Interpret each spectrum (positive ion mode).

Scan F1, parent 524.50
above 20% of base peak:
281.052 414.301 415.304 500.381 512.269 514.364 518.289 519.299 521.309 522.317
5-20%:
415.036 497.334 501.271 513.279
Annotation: Likely siloxane background ion. This scan alone may not settle the call. Estimated probability 0.93. Retention time: 13.5 min.

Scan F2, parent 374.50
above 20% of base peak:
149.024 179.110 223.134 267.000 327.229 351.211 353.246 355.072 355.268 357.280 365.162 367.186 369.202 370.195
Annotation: Likely siloxane background ion. This scan alone may not settle the call. Estimated probability 0.93. Retention time: 13.5 min.

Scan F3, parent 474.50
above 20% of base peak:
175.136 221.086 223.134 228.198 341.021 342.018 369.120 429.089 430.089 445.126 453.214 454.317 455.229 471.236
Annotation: Likely siloxane background ion. This scan alone may not settle the call. Estimated probability 0.93. Retention time: 13.5 min.

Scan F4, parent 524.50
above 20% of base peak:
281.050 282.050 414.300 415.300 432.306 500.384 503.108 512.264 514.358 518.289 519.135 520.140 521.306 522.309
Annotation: Likely siloxane background ion. This scan alone may not settle the call. Estimated probability 0.93. Retention time: 13.5 min.

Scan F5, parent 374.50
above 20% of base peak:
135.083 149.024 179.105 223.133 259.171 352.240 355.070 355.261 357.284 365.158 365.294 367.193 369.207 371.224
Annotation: Likely siloxane background ion. This scan alone may not settle the call. Estimated probability 0.93. Retention time: 13.6 min.

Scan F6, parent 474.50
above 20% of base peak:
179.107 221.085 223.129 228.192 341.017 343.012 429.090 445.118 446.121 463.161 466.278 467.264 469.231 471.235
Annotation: Likely siloxane background ion. This scan alone may not settle the call. Estimated probability 0.93. Retention time: 13.6 min.

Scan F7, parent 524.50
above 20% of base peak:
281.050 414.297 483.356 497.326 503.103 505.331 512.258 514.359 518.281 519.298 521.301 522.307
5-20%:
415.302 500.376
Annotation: Likely siloxane background ion. This scan alone may not settle the call. Estimated probability 0.93. Retention time: 13.6 min.

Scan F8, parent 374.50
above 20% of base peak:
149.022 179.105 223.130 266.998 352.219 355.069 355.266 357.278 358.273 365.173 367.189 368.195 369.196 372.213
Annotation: Likely siloxane background ion. This scan alone may not settle the call. Estimated probability 0.93. Retention time: 13.6 min.

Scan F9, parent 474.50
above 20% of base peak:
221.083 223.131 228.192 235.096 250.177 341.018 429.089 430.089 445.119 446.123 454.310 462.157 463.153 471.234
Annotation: Likely siloxane background ion. This scan alone may not settle the call. Estimated probability 0.93. Retention time: 13.6 min.

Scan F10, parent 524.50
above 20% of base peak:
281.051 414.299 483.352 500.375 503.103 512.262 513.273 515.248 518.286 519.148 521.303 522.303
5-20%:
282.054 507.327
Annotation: Likely siloxane background ion. This scan alone may not settle the call. Estimated probability 0.93. Retention time: 13.6 min.

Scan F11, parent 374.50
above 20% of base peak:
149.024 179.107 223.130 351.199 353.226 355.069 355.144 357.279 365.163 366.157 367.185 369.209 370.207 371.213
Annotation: Likely siloxane background ion. This scan alone may not settle the call. Estimated probability 0.93. Retention time: 13.6 min.

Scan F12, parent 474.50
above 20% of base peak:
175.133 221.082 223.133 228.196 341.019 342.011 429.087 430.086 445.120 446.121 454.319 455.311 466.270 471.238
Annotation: Likely siloxane background ion. This scan alone may not settle the call. Estimated probability 0.93. Retention time: 13.6 min.

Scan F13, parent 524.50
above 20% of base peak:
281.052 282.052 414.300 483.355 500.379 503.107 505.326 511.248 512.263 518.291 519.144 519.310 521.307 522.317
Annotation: Likely siloxane background ion. This scan alone may not settle the call. Estimated probability 0.93. Retention time: 13.6 min.

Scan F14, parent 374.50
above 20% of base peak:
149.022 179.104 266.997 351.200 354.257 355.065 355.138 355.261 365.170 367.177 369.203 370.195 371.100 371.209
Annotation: Likely siloxane background ion. This scan alone may not settle the call. Estimated probability 0.93. Retention time: 13.6 min.

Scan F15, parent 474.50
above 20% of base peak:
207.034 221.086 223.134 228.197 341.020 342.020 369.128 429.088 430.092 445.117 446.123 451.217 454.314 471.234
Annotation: Likely siloxane background ion. This scan alone may not settle the call. Estimated probability 0.93. Retention time: 13.6 min.

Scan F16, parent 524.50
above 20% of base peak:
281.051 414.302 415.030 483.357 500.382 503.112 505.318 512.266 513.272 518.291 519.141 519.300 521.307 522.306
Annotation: Likely siloxane background ion. This scan alone may not settle the call. Estimated probability 0.93. Retention time: 13.6 min.

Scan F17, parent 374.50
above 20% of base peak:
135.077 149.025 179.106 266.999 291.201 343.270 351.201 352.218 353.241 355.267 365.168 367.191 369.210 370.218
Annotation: Likely siloxane background ion. This scan alone may not settle the call. Estimated probability 0.93. Retention time: 13.6 min.

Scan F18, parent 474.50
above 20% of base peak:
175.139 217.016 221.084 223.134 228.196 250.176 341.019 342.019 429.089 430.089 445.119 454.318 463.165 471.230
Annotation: Likely siloxane background ion. This scan alone may not settle the call. Estimated probability 0.93. Retention time: 13.6 min.

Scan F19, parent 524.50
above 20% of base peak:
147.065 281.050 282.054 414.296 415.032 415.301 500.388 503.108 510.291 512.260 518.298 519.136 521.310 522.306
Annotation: Likely siloxane background ion. This scan alone may not settle the call. Estimated probability 0.93. Retention time: 13.6 min.

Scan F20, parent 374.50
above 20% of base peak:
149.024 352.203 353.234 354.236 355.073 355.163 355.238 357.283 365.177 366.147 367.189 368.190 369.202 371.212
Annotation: Likely siloxane background ion. This scan alone may not settle the call. Estimated probability 0.93. Retention time: 13.6 min.

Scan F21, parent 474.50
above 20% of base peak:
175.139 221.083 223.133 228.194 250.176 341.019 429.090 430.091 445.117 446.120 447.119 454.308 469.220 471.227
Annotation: Likely siloxane background ion. This scan alone may not settle the call. Estimated probability 0.93. Retention time: 13.6 min.

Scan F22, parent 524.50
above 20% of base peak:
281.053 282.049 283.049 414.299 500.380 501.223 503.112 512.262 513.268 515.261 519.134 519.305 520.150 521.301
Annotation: Likely siloxane background ion. This scan alone may not settle the call. Estimated probability 0.93. Retention time: 13.6 min.

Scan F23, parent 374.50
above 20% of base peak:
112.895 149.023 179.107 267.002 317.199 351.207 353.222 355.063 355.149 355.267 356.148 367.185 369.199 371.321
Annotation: Likely siloxane background ion. This scan alone may not settle the call. Estimated probability 0.93. Retention time: 13.6 min.

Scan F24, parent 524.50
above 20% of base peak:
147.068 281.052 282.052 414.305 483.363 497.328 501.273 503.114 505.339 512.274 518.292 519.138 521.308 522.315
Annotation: Likely siloxane background ion. This scan alone may not settle the call. Estimated probability 0.93. Retention time: 13.6 min.

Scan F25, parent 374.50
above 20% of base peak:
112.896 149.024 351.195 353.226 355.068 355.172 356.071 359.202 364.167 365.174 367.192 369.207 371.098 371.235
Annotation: Likely siloxane background ion. This scan alone may not settle the call. Estimated probability 0.93. Retention time: 13.6 min.

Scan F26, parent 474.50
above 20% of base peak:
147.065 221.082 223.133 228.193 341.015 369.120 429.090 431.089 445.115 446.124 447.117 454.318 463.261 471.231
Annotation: Likely siloxane background ion. This scan alone may not settle the call. Estimated probability 0.93. Retention time: 13.6 min.

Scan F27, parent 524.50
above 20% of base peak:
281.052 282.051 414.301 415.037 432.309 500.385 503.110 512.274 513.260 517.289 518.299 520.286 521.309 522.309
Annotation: Likely siloxane background ion. This scan alone may not settle the call. Estimated probability 0.93. Retention time: 13.6 min.

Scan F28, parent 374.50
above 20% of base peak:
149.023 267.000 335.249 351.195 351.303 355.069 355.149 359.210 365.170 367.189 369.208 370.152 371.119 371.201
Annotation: Likely siloxane background ion. This scan alone may not settle the call. Estimated probability 0.93. Retention time: 13.6 min.

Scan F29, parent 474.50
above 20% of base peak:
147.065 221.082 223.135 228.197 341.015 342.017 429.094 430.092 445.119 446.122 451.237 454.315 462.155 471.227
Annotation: Likely siloxane background ion. This scan alone may not settle the call. Estimated probability 0.93. Retention time: 13.6 min.

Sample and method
Sample origin: Homo sapiens
Instrument: TripleTOF 5600+
This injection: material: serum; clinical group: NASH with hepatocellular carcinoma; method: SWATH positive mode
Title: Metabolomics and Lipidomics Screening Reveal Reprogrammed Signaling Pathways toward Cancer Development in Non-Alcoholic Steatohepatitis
